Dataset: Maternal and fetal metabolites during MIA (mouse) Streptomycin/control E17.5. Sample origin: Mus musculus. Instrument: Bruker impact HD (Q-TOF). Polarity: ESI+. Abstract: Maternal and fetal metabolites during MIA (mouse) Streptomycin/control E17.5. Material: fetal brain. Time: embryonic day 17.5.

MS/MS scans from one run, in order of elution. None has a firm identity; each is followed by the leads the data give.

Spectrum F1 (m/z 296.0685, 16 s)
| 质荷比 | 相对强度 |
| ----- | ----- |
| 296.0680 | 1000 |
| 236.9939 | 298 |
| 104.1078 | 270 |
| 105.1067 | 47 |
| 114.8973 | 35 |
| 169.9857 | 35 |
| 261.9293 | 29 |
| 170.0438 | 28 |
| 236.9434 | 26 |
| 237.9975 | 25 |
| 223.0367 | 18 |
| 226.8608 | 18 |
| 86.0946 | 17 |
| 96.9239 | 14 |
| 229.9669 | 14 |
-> [M+K]+ of C8H20NO6P, probably Glycero-3-phosphocholine, C[N+](C)(C)CCOP(=O)([O-])OCC(O)CO. This scan alone may not settle the call.
Chance of each structure for C8H20NO6P [M+K]+: Glycero-3-phosphocholine, C[N+](C)(C)CCOP(=O)([O-])OCC(O)CO 0.87; other 0.13
Fragment ions: 296.0680 precursor; 236.9939 C5H11KO6P+ (loss of C3H9N); 104.1078 C5H14NO+ choline

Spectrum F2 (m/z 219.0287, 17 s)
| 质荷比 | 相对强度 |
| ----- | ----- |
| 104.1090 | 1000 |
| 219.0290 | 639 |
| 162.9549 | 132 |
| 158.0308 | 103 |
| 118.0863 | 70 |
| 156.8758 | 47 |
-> Unassigned.

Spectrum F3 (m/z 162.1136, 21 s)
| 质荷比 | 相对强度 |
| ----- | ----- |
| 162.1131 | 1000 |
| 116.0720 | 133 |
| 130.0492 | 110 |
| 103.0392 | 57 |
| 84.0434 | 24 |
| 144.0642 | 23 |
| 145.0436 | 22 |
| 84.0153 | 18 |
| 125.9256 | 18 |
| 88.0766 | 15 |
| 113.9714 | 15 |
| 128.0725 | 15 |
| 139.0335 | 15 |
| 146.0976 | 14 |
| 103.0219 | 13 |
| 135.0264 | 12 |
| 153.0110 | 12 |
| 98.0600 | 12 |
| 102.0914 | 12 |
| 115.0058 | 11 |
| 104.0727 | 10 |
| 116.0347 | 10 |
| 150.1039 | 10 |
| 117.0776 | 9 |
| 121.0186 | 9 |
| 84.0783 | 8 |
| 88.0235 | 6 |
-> Tentative composition C7H16NO3+.

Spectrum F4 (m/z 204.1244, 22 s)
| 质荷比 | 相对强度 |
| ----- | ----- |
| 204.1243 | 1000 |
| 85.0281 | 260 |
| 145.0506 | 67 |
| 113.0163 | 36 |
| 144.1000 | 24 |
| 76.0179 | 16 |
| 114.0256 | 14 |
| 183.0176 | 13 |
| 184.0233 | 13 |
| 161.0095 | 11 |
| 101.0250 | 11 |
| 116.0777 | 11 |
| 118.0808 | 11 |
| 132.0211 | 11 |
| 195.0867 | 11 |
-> Ion formula C9H18NO4+; adduct and structure open. This scan alone may not settle the call.
Chance of each structure for C9H18NO4 [M+H]+: Acetylcarnitine, CC(=O)OC(CC(=O)O)C[N+](C)(C)C 0.30; other 0.70
Fragment ions: 204.1243 precursor; 145.0506 C6H9O4+ (loss of C3H9N); 101.0250 C4H5O3+ (loss of C5H13NO); 85.0281 C4H5O2+ (loss of C5H13NO2)

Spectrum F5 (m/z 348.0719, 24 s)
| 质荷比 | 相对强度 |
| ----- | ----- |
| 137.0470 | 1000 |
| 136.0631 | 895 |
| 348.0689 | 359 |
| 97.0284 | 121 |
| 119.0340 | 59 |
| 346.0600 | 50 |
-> [M+H]+ of C10H14N5O7P, probably adenosine 5'-monophosphate, Nc1ncnc2c1ncn2C1OC(COP(=O)(O)O)C(O)C1O.
Chance of each structure for C10H14N5O7P [M+H]+: adenosine 5'-monophosphate, Nc1ncnc2c1ncn2C1OC(COP(=O)(O)O)C(O)C1O 0.77; 3'-AMP, Nc1ncnc2c1ncn2C1OC(CO)C(OP(=O)(O)O)C1O 0.03; other 0.20
Fragment ions: 348.0689 precursor; 119.0340 C4H7O4+; 97.0284 C5H5O2+

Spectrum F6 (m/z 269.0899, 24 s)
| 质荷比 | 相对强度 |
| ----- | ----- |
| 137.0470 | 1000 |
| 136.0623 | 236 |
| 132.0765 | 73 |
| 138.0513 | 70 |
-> [M+H]+ of C10H12N4O5, probably Inosine, O=c1nc[nH]c2c1ncn2C1OC(CO)C(O)C1O.
Chance of each structure for C10H12N4O5 [M+H]+: Inosine, O=c1nc[nH]c2c1ncn2C1OC(CO)C(O)C1O 0.88; other 0.12
Fragment ions: 137.0470 C5H5N4O+ (loss of C5H8O4); 136.0623 C4H10NO4+ (loss of C6H3N3O); 132.0765 C4H10N3O2+ (loss of C6H3NO3)

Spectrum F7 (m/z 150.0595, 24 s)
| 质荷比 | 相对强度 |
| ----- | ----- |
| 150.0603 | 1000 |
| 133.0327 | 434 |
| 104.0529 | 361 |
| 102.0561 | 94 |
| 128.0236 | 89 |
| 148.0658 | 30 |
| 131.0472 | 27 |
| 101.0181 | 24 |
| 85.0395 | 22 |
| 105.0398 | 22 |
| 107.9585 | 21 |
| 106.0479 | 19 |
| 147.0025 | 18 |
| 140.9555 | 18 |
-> [M+H]+ of C5H11NO2S, probably Methionine, CSCCC(N)C(=O)O. Likely class: Carboxylic acids and derivatives. This scan alone may not settle the call.
Chance of each structure for C5H11NO2S [M+H]+: Methionine, CSCCC(N)C(=O)O 0.85; other 0.15
Fragment ions: 150.0603 precursor; 133.0327 C5H9O2S+ (loss of NH3); 104.0529 C4H10NS+ (loss of CH2O2); 102.0561 C4H8NO2+ (loss of CH4S)

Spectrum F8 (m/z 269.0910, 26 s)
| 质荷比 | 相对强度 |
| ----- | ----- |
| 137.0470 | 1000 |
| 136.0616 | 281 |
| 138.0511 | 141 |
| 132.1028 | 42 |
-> [M+H]+ of C10H12N4O5, probably Inosine, O=c1nc[nH]c2c1ncn2C1OC(CO)C(O)C1O.
Chance of each structure for C10H12N4O5 [M+H]+: Inosine, O=c1nc[nH]c2c1ncn2C1OC(CO)C(O)C1O 0.90; other 0.10
Fragment ions: 137.0470 C5H5N4O+ (loss of C5H8O4); 136.0616 C4H10NO4+ (loss of C6H3N3O)

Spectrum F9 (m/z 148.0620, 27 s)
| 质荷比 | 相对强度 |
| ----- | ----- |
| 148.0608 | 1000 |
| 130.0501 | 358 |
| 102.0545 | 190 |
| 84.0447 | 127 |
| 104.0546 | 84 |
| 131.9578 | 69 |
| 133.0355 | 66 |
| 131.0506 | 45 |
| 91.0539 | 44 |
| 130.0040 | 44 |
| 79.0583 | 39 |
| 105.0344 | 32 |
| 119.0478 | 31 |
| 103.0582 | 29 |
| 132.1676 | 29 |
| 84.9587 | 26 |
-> [M+H]+ of C5H9NO4; best candidate, uncertain: glutamic acid, NC(CCC(=O)O)C(=O)O. This scan alone may not settle the call.
Chance of each structure for C5H9NO4 [M+H]+: glutamic acid, NC(CCC(=O)O)C(=O)O 0.62; other 0.38
Fragment ions: 148.0608 precursor; 130.0501 C5H8NO3+ (loss of H2O); 102.0545 C4H8NO2+ (loss of CH2O2); 84.0447 C4H6NO+ (loss of CH2O2 + H2O)

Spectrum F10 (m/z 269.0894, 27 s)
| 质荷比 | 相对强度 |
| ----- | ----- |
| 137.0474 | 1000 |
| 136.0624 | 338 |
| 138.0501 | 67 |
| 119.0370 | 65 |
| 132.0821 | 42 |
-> [M+H]+ of C10H12N4O5, probably Inosine, O=c1nc[nH]c2c1ncn2C1OC(CO)C(O)C1O.
Chance of each structure for C10H12N4O5 [M+H]+: Inosine, O=c1nc[nH]c2c1ncn2C1OC(CO)C(O)C1O 0.89; other 0.11
Fragment ions: 137.0474 C5H5N4O+ (loss of C5H8O4); 136.0624 C4H10NO4+ (loss of C6H3N3O); 132.0821 C9H10N+ (loss of CH3N3O5); 119.0370 C5H3N4+ (loss of C5H10O5)

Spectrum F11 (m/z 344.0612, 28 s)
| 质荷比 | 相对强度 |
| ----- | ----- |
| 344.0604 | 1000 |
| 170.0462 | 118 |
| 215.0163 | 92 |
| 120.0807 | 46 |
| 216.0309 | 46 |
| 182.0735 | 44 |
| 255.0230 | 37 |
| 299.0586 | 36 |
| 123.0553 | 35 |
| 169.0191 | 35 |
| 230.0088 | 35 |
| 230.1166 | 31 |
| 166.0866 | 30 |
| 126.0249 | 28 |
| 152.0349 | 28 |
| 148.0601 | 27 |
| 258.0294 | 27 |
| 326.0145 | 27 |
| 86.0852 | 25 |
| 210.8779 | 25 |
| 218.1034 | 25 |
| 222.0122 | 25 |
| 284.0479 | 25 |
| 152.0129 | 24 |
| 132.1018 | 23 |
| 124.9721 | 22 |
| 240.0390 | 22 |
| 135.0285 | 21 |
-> Likely formula C11H15NO10 ([M+Na]+, ion C11H15NNaO10+). Another ion of the same compound would help confirm this.
Fragment ions: 344.0604 precursor; 240.0390 C6H10NO9+ (loss of C5H5NaO); 215.0163 C6H8NaO7+ (loss of C5H7NO3); 170.0462 C7H8NO4+ (loss of C4H7NaO6); 152.0349 C7H6NO3+ (loss of C4H9NaO7); 148.0601 C5H10NO4+ (loss of C6H5NaO6); 135.0285 C4H7O5+; 124.9721 CHO7+

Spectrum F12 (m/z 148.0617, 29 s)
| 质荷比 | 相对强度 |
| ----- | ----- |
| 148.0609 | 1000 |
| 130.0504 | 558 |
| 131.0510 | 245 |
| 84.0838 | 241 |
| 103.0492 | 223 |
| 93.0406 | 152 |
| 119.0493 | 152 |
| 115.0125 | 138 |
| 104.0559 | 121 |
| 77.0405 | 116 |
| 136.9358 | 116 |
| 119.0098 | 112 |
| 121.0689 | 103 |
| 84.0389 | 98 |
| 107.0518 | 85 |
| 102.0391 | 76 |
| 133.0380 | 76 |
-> Tentative composition C5H10NO4+. This scan alone may not settle the call.

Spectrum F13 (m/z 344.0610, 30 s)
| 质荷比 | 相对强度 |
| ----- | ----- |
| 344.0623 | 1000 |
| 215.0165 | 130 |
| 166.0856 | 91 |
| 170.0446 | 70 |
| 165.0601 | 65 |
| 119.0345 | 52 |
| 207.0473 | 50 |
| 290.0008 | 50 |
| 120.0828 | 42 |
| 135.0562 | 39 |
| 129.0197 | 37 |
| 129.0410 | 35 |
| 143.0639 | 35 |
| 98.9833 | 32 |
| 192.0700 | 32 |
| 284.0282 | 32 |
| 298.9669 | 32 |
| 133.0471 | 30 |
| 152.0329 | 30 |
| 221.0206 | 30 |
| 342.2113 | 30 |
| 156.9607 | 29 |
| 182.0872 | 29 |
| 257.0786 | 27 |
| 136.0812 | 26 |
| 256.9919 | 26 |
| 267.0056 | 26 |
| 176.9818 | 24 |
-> Likely formula C11H15NO10 ([M+Na]+, ion C11H15NNaO10+). Another ion of the same compound would help confirm this.
Fragment ions: 344.0623 precursor; 215.0165 C6H8NaO7+ (loss of C5H7NO3); 207.0473 C5H12NaO7+ (loss of C6H3NO3); 152.0329 C5H7NNaO3+ (loss of C6H8O7); 129.0197 C5H5O4+; 120.0828 C8H10N+; 119.0345 C4H7O4+

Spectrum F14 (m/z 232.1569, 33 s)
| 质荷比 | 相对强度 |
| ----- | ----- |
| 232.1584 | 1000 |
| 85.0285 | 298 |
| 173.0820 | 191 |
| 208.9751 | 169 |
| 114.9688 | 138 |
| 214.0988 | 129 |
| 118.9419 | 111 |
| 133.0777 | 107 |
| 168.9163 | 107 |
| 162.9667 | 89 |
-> Tentative composition C11H22NO4+. This scan alone may not settle the call.

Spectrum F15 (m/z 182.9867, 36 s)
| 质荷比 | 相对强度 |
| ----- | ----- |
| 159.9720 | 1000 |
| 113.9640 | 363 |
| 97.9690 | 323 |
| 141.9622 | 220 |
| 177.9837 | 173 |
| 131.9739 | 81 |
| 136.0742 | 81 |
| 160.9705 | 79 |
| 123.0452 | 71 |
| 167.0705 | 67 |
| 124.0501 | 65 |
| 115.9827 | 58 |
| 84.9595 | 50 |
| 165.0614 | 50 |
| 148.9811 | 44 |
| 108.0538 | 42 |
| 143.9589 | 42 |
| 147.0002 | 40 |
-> Reads as inorganic or metal-containing ion.

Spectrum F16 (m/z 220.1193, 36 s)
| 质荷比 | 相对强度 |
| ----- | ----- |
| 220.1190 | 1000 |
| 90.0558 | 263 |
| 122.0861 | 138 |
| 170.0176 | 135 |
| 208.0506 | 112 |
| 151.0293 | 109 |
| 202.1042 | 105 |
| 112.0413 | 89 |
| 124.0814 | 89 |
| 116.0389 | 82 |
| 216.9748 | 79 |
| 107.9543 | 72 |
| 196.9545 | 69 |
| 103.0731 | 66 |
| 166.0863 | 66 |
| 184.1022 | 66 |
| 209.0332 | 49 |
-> Likely formula C9H17NO5 ([M+H]+, ion C9H18NO5+).

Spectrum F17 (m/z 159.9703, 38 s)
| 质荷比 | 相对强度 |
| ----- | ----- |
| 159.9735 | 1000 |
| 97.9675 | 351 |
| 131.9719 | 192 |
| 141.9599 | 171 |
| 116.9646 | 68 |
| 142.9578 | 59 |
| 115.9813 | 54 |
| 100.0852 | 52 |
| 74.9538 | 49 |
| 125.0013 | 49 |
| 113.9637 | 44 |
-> Reads as inorganic or metal-containing ion.

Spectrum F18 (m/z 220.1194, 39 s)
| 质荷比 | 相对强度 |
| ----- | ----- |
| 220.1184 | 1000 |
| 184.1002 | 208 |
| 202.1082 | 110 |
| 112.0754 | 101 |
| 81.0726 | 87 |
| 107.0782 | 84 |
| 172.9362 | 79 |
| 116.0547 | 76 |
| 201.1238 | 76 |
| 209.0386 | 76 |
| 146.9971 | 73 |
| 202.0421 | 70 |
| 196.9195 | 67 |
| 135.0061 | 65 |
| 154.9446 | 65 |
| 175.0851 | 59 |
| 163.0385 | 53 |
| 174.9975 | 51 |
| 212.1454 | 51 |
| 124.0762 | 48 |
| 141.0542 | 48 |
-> Ion formula C9H18NO5+; adduct and structure open. This scan alone may not settle the call.

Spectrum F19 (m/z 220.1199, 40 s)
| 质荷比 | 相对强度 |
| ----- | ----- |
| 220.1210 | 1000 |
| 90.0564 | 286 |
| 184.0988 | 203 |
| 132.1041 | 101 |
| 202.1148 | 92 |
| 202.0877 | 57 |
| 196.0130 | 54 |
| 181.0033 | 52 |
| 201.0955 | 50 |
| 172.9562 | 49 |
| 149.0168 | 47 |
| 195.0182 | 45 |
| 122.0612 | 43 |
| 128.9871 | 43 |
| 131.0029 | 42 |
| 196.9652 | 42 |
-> Likely formula C9H17NO5 ([M+H]+, ion C9H18NO5+).
Chance of each structure for C9H17NO5 [M+H]+: pantothenic acid, CC(C)(CO)C(O)C(=O)NCCC(=O)O 0.33; other 0.67
Fragment ions: 220.1210 precursor; 184.0988 C9H14NO3+ (loss of 2 H2O); 132.1041 C6H14NO2+ (loss of C3H4O3); 122.0612 C7H8NO+ (loss of C2H10O4); 90.0564 C3H8NO2+ (loss of C6H10O3)
